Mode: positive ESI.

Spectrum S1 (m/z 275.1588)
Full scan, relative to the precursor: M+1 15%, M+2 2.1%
++++ over 60%	84.044 [C4H6NO+] 86.096 [C5H12N+]
++ 5 to 25%	86.062 130.046 146.117 [C7H16NO2+] 152.107 [C9H14NO+] 184.137 198.104 198.120
+ up to 5%	79.054 [C6H7+]
ID: Ion C12H23N2O5+, likely [M+H]+ of C12H22N2O5; structure open. Likely class: Carboxylic acids and derivatives. It comes off at 3.8 min.

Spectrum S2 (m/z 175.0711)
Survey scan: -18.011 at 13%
++++ over 60%	70.065 [C4H8N+]
+++ 25 to 60%	85.028 [C4H5O2+ (loss of C2H6N2O2)]
++ 5 to 25%	41.037 [C3H5+] 60.054 61.041 68.050 [C4H6N+] 69.037 71.053 97.030 130.061
ID: Ion formula probably C6H11N2O4+. This spectrum alone may not be enough to confirm it. It comes off at 3.7 min.
Structure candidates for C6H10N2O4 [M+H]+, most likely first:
NC1=NC2OCC(O)C(O)C2O1, p=7%
NC1=NC2OC(CO)C(O)C2O1, p=6%
NC1=NC2OCC(O)(CO)C2O1, p=6%
none of these, p=81%

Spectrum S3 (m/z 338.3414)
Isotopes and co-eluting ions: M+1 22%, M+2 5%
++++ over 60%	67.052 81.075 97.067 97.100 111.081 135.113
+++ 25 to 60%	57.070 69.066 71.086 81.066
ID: The ion is C22H44NO+. Much of the strong signal is not assigned to this ion. It comes off at 3.8 min.

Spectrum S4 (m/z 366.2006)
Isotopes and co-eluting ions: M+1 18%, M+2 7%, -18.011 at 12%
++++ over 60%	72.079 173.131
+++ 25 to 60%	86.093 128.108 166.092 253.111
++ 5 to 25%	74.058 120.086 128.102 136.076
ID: Ion formula probably C18H28N3O5+. This spectrum alone may not be enough to confirm it. It comes off at 3.7 min.

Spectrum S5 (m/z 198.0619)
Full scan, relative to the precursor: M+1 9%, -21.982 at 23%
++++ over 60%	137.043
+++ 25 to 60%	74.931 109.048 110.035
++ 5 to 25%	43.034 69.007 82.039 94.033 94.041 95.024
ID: Ion formula probably C6H8N5O3+. This spectrum alone may not be enough to confirm it. Much of the strong signal is not assigned to this ion. It comes off at 3.7 min.

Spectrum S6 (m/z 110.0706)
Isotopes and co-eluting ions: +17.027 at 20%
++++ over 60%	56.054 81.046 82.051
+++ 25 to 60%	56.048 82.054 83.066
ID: The ion is C5H8N3+. This scan alone may not settle the call. Much of the strong signal is not assigned to this ion. It comes off at 3.7 min.

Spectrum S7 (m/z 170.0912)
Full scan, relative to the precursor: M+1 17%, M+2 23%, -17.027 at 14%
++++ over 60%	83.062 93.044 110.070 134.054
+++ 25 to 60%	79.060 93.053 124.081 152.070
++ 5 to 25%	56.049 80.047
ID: Precursor loses C2H4O2 to 110.070. Fragments with one fitting formula: 93.053 C3H9O3+, 56.049 C3H6N+. It comes off at 3.7 min.

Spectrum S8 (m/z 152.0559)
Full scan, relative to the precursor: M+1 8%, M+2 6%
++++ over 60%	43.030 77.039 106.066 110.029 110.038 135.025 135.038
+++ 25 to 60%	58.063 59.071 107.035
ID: Ion formula probably C5H6N5O+. Much of the strong signal is not assigned to this ion. It comes off at 3.7 min.

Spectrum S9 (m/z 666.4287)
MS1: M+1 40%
++++ over 60%	184.074 666.431 [precursor]
+ up to 5%	137.096 [C9H13O+] 212.110
ID: A weak lead: PC 25:1;O2, C33H64NO10P, [M+H]+. This scan alone may not settle the call. It comes off at 3.7 min.

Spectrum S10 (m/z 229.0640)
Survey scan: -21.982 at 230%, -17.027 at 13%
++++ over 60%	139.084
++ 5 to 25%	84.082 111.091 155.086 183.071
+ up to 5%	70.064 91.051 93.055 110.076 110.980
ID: Fragments with one fitting formula: 155.086 C12H11+, 111.091 C6H11N2+, 84.082 C5H10N+. It comes off at 3.7 min.

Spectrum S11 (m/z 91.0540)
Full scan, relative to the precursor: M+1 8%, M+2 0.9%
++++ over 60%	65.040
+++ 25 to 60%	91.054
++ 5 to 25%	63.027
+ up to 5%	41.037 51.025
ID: The ion is C7H7+. May be an in-source fragment. Much of the strong signal is not assigned to this ion. It comes off at 3.7 min.

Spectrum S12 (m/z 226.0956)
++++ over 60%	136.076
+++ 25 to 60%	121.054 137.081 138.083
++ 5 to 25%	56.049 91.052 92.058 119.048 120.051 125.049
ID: Fragments with one fitting formula: 56.049 C3H6N+. The spectrum may be mixed. It comes off at 3.7 min.

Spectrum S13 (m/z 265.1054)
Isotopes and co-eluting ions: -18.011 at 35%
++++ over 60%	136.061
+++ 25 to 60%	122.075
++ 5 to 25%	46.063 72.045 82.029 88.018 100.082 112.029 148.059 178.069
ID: Fragments with one fitting formula: 82.029 C4H4NO+, 72.045 C3H6NO+. It comes off at 3.7 min.

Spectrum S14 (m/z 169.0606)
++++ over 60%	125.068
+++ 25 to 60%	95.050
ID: The ion is C7H9N2O3+. This scan alone may not settle the call. It comes off at 3.8 min.

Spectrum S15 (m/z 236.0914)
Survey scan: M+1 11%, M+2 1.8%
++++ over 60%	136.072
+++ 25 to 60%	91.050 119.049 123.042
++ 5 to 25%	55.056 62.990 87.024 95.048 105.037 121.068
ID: Ion formula probably C12H14NO4+. It comes off at 3.7 min.

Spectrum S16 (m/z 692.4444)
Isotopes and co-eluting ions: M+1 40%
++++ over 60%	184.074 692.450 [precursor]
++ 5 to 25%	666.438 [C33H65NO10P+ (loss of C2H2)]
+ up to 5%	666.489 690.293
ID: Ion formula probably C35H67NO10P+. It comes off at 3.7 min.

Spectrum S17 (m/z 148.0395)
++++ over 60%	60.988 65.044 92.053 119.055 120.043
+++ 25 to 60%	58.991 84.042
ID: Ion formula probably C8H6NO2+. Much of the strong signal is not assigned to this ion. It comes off at 3.8 min.

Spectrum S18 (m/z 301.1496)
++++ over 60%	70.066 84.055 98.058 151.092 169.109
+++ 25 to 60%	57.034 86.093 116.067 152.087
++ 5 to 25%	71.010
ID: Precursor loses C5H8O4 to 169.109. Fragments with one fitting formula: 70.066 C4H8N+, 57.034 C3H5O+. It comes off at 3.8 min.

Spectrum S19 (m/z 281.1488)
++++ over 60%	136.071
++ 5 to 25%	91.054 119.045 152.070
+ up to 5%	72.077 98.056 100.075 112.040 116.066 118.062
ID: Tyrosyl-Valine, CC(C)C(NC(=O)C(N)Cc1ccc(O)cc1)C(=O)O or a close isomer (C14H20N2O4, [M+H]+). Much of the strong signal is not assigned to this ion. It comes off at 3.7 min.

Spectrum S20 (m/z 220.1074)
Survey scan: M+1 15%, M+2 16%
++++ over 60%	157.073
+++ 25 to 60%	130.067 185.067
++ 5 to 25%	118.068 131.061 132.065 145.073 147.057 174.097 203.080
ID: Ion formula probably C11H14N3O2+. This spectrum alone may not be enough to confirm it. Much of the strong signal is not assigned to this ion. It comes off at 3.7 min.

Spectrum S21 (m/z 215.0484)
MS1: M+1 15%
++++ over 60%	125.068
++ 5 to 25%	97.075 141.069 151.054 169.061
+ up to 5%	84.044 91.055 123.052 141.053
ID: Ion formula probably C8H11N2O3S+. This ion alone may not settle the call. Much of the strong signal is not assigned to this ion. It comes off at 3.8 min.

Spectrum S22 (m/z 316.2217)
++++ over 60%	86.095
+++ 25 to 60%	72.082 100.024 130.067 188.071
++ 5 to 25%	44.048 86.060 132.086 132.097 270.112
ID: Ion formula probably C15H30N3O4+. This spectrum alone may not be enough to confirm it. Much of the strong signal is not assigned to this ion. The spectrum may be mixed. It comes off at 3.7 min.

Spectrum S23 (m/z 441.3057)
++++ over 60%	70.068 183.138 [C11H19O2+] 211.141 [C6H19N4O4+]
+++ 25 to 60%	70.061
++ 5 to 25%	86.100 120.077 [C3H10N3O2+] 184.076 [C12H10NO+] 185.159 211.157 231.170 [C11H23N2O3+]
ID: Ion formula probably C22H41N4O5+. This spectrum alone may not be enough to confirm it. It comes off at 3.7 min.

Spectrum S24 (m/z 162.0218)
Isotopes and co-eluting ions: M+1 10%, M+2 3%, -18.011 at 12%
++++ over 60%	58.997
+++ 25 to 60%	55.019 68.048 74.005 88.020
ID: Ion formula probably C5H8NO3S+. Much of the strong signal is not assigned to this ion. It comes off at 3.7 min.

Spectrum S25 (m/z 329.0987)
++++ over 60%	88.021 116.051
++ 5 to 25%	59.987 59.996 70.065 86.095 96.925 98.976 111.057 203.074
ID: Fragments with one fitting formula: 86.095 C5H12N+, 70.065 C4H8N+. It comes off at 3.7 min.

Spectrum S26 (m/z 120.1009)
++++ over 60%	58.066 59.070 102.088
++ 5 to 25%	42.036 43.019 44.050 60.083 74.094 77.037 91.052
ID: The ion is C5H14NO2+. This scan alone may not settle the call. The spectrum may be mixed. It comes off at 3.7 min.

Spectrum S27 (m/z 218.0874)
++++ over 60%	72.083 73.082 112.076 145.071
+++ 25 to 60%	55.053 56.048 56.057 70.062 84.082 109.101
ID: Fragments with one fitting formula: 84.082 C5H10N+, 55.053 C4H7+. It comes off at 3.7 min.

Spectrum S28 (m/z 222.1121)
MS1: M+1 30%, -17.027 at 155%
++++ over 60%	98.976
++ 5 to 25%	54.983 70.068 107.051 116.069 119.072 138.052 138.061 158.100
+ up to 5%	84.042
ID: Ion formula probably C12H16NO3+. This spectrum alone may not be enough to confirm it. Much of the strong signal is not assigned to this ion. It comes off at 3.7 min.

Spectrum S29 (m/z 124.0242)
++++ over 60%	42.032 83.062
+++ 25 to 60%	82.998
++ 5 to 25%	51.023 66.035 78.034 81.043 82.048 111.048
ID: Fragments with one fitting formula: 66.035 C4H4N+. The spectrum may be mixed. It comes off at 3.7 min.

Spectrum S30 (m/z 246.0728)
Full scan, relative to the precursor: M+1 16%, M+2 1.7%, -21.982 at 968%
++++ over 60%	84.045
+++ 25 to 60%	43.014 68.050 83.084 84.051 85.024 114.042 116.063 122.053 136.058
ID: The ion is C11H13NNaO4+. This ion alone may not settle the call. Much of the strong signal is not assigned to this ion. It comes off at 3.7 min.

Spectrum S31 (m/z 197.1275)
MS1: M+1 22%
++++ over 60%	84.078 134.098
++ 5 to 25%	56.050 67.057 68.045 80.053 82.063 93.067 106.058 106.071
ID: The ion is C10H17N2O2+. This scan alone may not settle the call. It comes off at 3.7 min.

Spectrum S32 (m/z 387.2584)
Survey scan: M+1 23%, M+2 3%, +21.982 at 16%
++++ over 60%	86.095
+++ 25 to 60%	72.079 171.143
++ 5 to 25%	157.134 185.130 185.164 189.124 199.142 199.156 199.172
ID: The ion is C18H35N4O5+. This scan alone may not settle the call. Much of the strong signal is not assigned to this ion. It comes off at 3.7 min.

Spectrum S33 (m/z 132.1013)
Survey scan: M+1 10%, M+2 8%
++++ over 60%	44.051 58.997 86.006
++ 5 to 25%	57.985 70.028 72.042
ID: The ion is C6H14NO2+. This scan alone may not settle the call. Much of the strong signal is not assigned to this ion. It comes off at 3.7 min.

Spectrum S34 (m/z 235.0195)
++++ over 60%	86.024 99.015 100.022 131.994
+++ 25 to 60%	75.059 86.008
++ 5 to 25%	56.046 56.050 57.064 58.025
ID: No annotation. It comes off at 3.7 min.

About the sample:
Organism: Homo sapiens
Acquired on: ABI Sciex 6600 TripleTOF
Strain: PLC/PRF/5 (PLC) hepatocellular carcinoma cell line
Material: Cultured cells
Genotype: wild type
Run details: chromatography: HILIC; ACQUITY UPLC BEH Amide (100 x 2.1mm,1.7um)
Title: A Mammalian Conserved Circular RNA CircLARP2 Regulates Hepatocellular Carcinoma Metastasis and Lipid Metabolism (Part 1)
